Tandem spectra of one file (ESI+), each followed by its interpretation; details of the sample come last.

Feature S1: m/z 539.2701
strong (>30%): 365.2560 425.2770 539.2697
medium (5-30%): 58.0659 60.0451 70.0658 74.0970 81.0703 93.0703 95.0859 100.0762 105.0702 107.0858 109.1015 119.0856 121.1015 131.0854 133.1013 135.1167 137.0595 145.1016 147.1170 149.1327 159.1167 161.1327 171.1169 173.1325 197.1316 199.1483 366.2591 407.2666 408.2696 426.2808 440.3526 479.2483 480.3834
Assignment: Low-mass fragments fit 119.0856 C9H11+, 109.1015 C8H13+, 107.0858 C8H11+, 105.0702 C8H9+, 100.0762 C5H10NO+, 95.0859 C7H11+, 93.0703 C7H9+, 81.0703 C6H9+. Retention time: 395 s.

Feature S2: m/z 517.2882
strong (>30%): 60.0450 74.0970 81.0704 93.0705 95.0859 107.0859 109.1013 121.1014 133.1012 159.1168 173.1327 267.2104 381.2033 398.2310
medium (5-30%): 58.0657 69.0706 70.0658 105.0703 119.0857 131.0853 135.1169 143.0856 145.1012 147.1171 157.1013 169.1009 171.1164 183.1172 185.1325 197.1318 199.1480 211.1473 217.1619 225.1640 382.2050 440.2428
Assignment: Low-mass fragments fit 169.1009 C13H13+, 143.0856 C11H11+, 119.0857 C9H11+, 109.1013 C8H13+, 107.0859 C8H11+, 105.0703 C8H9+, 95.0859 C7H11+, 81.0704 C6H9+, 74.0970 C4H12N+. Retention time: 395 s.

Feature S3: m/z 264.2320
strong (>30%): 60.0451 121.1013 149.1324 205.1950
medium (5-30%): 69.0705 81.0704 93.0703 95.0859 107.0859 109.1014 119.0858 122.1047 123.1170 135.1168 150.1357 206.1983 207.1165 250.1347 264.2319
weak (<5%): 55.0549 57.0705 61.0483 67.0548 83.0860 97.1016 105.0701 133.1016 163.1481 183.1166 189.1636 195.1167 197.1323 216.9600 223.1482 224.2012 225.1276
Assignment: Likely formula C17H29NO ([M+H]+, ion C17H30NO+). Confidence 0.88. Retention time: 397 s.
Annotated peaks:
  264.2319 precursor
  205.1950 C15H25+
  119.0858 C9H11+
  109.1014 C8H13+
  107.0859 C8H11+
  95.0859 C7H11+
  93.0703 C7H9+
  83.0860 C6H11+
  81.0704 C6H9+
  69.0705 C5H9+
  60.0451 C2H6NO+

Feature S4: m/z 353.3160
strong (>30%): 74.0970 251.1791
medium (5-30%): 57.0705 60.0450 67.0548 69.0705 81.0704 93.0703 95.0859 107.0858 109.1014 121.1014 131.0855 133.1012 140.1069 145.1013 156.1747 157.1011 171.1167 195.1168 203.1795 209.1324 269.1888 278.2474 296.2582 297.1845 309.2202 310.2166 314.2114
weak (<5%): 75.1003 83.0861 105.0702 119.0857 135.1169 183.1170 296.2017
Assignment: Low-mass fragments fit 156.1747 C10H22N+, 140.1069 C8H14NO+, 109.1014 C8H13+, 107.0858 C8H11+, 95.0859 C7H11+, 93.0703 C7H9+, 81.0704 C6H9+. Retention time: 402 s.

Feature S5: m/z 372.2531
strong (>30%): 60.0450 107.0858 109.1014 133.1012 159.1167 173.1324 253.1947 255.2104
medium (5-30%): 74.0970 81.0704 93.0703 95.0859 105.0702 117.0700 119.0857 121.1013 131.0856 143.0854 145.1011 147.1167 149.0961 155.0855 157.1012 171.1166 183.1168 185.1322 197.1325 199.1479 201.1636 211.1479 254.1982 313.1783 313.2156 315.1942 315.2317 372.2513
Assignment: Likely formula C23H33NO3 ([M+H]+, ion C23H34NO3+). Confidence 0.82. Retention time: 407 s.
Annotated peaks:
  372.2513 precursor
  315.2317 C21H31O2+
  313.2156 C21H29O2+
  255.2104 C19H27+
  253.1947 C19H25+
  211.1479 C16H19+
  201.1636 C15H21+
  199.1479 C15H19+
  197.1325 C15H17+
  183.1168 C14H15+
  155.0855 C12H11+
  149.0961 C10H13O+
  143.0854 C11H11+
  119.0857 C9H11+
  117.0700 C9H9+
  109.1014 C8H13+
  107.0858 C8H11+
  105.0702 C8H9+
  95.0859 C7H11+
  93.0703 C7H9+
  81.0704 C6H9+
  74.0970 C4H12N+
  60.0450 C2H6NO+

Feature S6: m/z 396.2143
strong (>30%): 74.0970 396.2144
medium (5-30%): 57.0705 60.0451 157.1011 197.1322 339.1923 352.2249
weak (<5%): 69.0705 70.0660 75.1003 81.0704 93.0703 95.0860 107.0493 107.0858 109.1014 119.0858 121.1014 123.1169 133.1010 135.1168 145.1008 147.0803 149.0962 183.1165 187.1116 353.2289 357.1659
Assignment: Likely formula C22H31NO4 ([M+Na]+, ion C22H31NNaO4+). Confidence 0.75. Retention time: 406 s.
Annotated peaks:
  396.2144 precursor
  352.2249 C21H31NNaO2+
  197.1322 C15H17+
  109.1014 C8H13+
  107.0858 C8H11+
  95.0860 C7H11+
  81.0704 C6H9+
  74.0970 C4H12N+
  60.0451 C2H6NO+
  57.0705 C4H9+

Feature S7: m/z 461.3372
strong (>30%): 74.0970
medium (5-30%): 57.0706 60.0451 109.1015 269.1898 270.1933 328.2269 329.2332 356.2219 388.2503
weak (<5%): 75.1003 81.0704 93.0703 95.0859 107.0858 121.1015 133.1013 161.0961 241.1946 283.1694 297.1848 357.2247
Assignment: Tentative composition C27H45N2O4+. Confidence 0.60. Retention time: 399 s.
Annotated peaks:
  328.2269 C21H30NO2+
  269.1898 C19H25O+
  109.1015 C8H13+
  95.0859 C7H11+
  74.0970 C4H12N+
  60.0451 C2H6NO+
  57.0706 C4H9+

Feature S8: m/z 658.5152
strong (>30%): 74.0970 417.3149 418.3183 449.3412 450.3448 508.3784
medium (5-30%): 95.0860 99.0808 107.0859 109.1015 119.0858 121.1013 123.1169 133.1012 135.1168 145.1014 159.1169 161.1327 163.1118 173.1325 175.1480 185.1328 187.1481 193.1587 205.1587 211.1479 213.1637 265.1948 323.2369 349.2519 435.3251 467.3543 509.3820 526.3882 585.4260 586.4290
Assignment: Low-mass fragments fit 163.1118 C11H15O+, 119.0858 C9H11+, 109.1015 C8H13+, 107.0859 C8H11+, 99.0808 C6H11O+, 95.0860 C7H11+. Retention time: 398 s.

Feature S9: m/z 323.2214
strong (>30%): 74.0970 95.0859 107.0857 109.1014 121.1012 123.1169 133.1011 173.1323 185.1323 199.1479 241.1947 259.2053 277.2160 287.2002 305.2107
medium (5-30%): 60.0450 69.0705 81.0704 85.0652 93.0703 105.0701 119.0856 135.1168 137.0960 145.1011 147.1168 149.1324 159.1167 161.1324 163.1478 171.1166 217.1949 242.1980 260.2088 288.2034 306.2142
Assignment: Likely formula C19H30O4 ([M+H]+, ion C19H31O4+). Confidence 0.86. Retention time: 406 s.
Annotated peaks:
  305.2107 C19H29O3+
  287.2002 C19H27O2+
  277.2160 C18H29O2+
  259.2053 C18H27O+
  241.1947 C18H25+
  217.1949 C16H25+
  163.1478 C12H19+
  137.0960 C9H13O+
  119.0856 C9H11+
  109.1014 C8H13+
  107.0857 C8H11+
  105.0701 C8H9+
  95.0859 C7H11+
  93.0703 C7H9+
  85.0652 C5H9O+
  81.0704 C6H9+
  69.0705 C5H9+

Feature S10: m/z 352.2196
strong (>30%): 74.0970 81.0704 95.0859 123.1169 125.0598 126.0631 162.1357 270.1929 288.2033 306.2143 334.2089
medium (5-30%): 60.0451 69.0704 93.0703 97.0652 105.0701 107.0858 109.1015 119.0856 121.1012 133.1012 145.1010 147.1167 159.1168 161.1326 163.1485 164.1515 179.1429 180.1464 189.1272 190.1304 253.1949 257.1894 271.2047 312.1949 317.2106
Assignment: Likely formula C20H30O5 ([M+H]+, ion C20H31O5+). What was isolated is the M+1 isotope of that ion. Confidence 0.89. Retention time: 406 s.

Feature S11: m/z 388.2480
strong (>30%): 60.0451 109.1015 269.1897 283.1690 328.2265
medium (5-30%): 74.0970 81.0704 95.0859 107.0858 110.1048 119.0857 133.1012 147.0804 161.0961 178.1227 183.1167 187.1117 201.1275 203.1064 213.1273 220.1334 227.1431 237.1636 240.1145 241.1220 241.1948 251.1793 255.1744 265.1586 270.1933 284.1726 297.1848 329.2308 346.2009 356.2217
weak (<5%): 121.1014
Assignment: Likely formula C23H33NO4 ([M+H]+, ion C23H34NO4+). Confidence 0.81. Retention time: 399 s.
Ranked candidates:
  CC(=O)OC1CCC2(C)C(=CCC3C2CCC2(C)C3CC3OC32C(C)=NO)C1 as [M+H]+, p=0.14
  CC(=O)Oc1ccc(C)c2c1C1CCC3(C)C(OC(C)=O)CCC3C1CC2 as [M+NH4]+, p=0.09
  CC(=O)OC1=CC=C2C3CC=C4CC(OC(C)=O)CCC4(C)C3CCC12C as [M+NH4]+, p=0.04
  CC(=O)Oc1ccc2c(c1)CCC1C2CCC2(C)C1CCC2(C)OC(C)=O as [M+NH4]+, p=0.04
  none of these, p=0.69
Annotated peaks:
  356.2217 C22H30NO3+
  346.2009 C20H28NO4+
  328.2265 C21H30NO2+
  297.1848 C20H25O2+
  283.1690 C19H23O2+
  269.1897 C19H25O+
  255.1744 C18H23O+
  251.1793 C19H23+
  241.1948 C18H25+
  241.1220 C16H17O2+
  237.1636 C18H21+
  227.1431 C16H19O+
  220.1334 C13H18NO2+
  213.1273 C15H17O+
  203.1064 C13H15O2+
  201.1275 C14H17O+
  187.1117 C13H15O+
  183.1167 C14H15+
  178.1227 C11H16NO+
  161.0961 C11H13O+
  147.0804 C10H11O+
  119.0857 C9H11+
  109.1015 C8H13+
  107.0858 C8H11+
  95.0859 C7H11+
  81.0704 C6H9+
  74.0970 C4H12N+
  60.0451 C2H6NO+

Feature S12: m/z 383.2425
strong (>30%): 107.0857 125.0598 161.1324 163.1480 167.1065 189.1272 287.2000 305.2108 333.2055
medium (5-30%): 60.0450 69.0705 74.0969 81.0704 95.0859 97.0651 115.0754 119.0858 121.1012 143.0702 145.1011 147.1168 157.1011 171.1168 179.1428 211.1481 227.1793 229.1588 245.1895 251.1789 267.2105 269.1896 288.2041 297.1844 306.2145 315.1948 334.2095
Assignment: Likely formula C21H34O6 ([M+H]+, ion C21H35O6+). Confidence 0.87. Retention time: 406 s.
Annotated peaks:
  333.2055 C20H29O4+
  315.1948 C20H27O3+
  305.2108 C19H29O3+
  297.1844 C20H25O2+
  287.2000 C19H27O2+
  269.1896 C19H25O+
  267.2105 C20H27+
  251.1789 C19H23+
  245.1895 C17H25O+
  189.1272 C13H17O+
  179.1428 C12H19O+
  167.1065 C10H15O2+
  163.1480 C12H19+
  143.0702 C7H11O3+
  125.0598 C7H9O2+
  119.0858 C9H11+
  115.0754 C6H11O2+
  107.0857 C8H11+
  97.0651 C6H9O+
  95.0859 C7H11+
  81.0704 C6H9+
  69.0705 C5H9+

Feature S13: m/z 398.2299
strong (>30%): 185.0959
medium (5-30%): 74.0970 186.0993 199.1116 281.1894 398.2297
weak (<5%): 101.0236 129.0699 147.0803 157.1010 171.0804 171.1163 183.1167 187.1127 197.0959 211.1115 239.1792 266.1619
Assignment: Likely formula C22H33NO4 ([M+Na]+, ion C22H33NNaO4+). A better scan would help confirm this. Confidence 0.80. Retention time: 396 s.
Annotated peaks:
  398.2297 precursor
  281.1894 C20H25O+
  199.1116 C14H15O+
  185.0959 C13H13O+
  74.0970 C4H12N+

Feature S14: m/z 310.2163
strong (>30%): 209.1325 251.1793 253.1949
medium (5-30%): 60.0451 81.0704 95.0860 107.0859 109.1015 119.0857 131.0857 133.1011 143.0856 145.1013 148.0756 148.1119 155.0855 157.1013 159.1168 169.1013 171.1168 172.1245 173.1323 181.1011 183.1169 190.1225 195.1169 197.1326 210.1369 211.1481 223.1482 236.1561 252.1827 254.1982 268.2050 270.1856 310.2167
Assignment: Tentative composition C21H28NO+. Confidence 0.79. Retention time: 404 s.
Annotated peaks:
  310.2167 precursor
  270.1856 C18H24NO+
  253.1949 C19H25+
  251.1793 C19H23+
  223.1482 C17H19+
  211.1481 C16H19+
  209.1325 C16H17+
  197.1326 C15H17+
  195.1169 C15H15+
  190.1225 C12H16NO+
  183.1169 C14H15+
  181.1011 C14H13+
  172.1245 C13H16+•
  169.1013 C13H13+
  155.0855 C12H11+
  148.1119 C10H14N+
  148.0756 C9H10NO+
  143.0856 C11H11+
  119.0857 C9H11+
  109.1015 C8H13+
  107.0859 C8H11+
  95.0860 C7H11+
  81.0704 C6H9+
  60.0451 C2H6NO+

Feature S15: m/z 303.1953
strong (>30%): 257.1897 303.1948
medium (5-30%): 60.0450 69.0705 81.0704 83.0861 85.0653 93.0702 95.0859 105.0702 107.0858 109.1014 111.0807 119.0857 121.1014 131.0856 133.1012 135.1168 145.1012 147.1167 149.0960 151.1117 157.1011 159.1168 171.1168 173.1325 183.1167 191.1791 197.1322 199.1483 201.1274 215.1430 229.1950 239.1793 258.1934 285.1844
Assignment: Likely formula C19H26O3 ([M+H]+, ion C19H27O3+). Confidence 0.84. Retention time: 402 s.
Annotated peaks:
  303.1948 precursor
  285.1844 C19H25O2+
  257.1897 C18H25O+
  239.1793 C18H23+
  229.1950 C17H25+
  215.1430 C15H19O+
  201.1274 C14H17O+
  199.1483 C15H19+
  197.1322 C15H17+
  191.1791 C14H23+
  183.1167 C14H15+
  151.1117 C10H15O+
  149.0960 C10H13O+
  119.0857 C9H11+
  111.0807 C7H11O+
  109.1014 C8H13+
  107.0858 C8H11+
  105.0702 C8H9+
  95.0859 C7H11+
  93.0702 C7H9+
  85.0653 C5H9O+
  83.0861 C6H11+
  81.0704 C6H9+
  69.0705 C5H9+

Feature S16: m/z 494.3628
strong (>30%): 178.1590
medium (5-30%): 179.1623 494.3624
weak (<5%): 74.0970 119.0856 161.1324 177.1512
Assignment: Tentative composition C32H48NO3+. Another ion of the same compound would help confirm this. Confidence 0.57. Retention time: 399 s.
Annotated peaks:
  494.3624 precursor
  178.1590 C12H20N+
  74.0970 C4H12N+

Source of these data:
Source given for the study: environmental samples
Acquired on: Q Exactive HF
Preparation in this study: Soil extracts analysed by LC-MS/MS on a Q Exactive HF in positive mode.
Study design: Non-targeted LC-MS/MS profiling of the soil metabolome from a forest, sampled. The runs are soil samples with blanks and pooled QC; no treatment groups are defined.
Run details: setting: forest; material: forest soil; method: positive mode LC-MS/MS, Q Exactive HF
Project: Tuebingen Forest Soil Meta-Metabolome
Tags: Soil, Meta-Metabolome
Accession: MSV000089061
